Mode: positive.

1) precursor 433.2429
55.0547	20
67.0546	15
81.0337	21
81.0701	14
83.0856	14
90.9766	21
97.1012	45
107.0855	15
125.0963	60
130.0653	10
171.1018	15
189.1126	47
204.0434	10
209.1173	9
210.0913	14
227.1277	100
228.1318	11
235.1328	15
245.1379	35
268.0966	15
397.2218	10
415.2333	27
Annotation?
Tentative composition C21H37O9+. tR 4.1 min.
Peaks:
- 415.2333: C21H35O8+ (H2O lost)
- 397.2218: C21H33O7+ (2 H2O lost)
- 245.1379: C12H21O5+ (C9H16O4 lost)
- 235.1328: C14H19O3+ (C7H18O6 lost)
- 227.1277: C12H19O4+
- 209.1173: C12H17O3+
- 189.1126: C9H17O4+
- 171.1018: C9H15O3+
- 125.0963: C8H13O+
- 107.0855: C8H11+
- 97.1012: C7H13+
- 83.0856: C6H11+
- 81.0701: C6H9+
- 81.0337: C5H5O+
- 67.0546: C5H7+
- 55.0547: C4H7+

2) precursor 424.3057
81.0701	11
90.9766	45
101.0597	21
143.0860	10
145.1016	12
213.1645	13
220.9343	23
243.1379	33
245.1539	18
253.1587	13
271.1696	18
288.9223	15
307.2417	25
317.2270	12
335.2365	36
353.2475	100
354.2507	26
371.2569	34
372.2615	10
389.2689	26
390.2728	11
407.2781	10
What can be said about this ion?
[M+NH4]+ of C24H38O5; best candidate, uncertain: 7-Ketodeoxycholic acid, CC(CCC(=O)O)C1CCC2C3C(=O)CC4CC(O)CCC4(C)C3CC(O)C12C. Class: Steroids and steroid derivatives. Confidence 0.60. tR 4.0 min.
Peaks:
- 407.2781: C24H39O5+ (NH3 lost)
- 389.2689: C24H37O4+ (H2O + NH3 lost)
- 353.2475: C24H33O2+ (H9NO3 lost)
- 335.2365: C24H31O+ (H11NO4 lost)
- 307.2417: C23H31+ (CH11NO5 lost)
- 213.1645: C16H21+
- 145.1016: C11H13+
- 143.0860: C11H11+
- 101.0597: C5H9O2+
- 81.0701: C6H9+
Structure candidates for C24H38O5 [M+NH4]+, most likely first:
- 0.60 7-Ketodeoxycholic acid, CC(CCC(=O)O)C1CCC2C3C(=O)CC4CC(O)CCC4(C)C3CC(O)C12C
- 0.40 something else

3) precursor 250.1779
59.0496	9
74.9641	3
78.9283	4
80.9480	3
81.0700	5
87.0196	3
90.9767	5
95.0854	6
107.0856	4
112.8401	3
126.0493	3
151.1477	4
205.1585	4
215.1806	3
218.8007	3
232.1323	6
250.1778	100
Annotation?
Ion formula C13H25NNaO2+; adduct and structure open. Another ion of the same compound would help confirm this. tR 4.0 min.
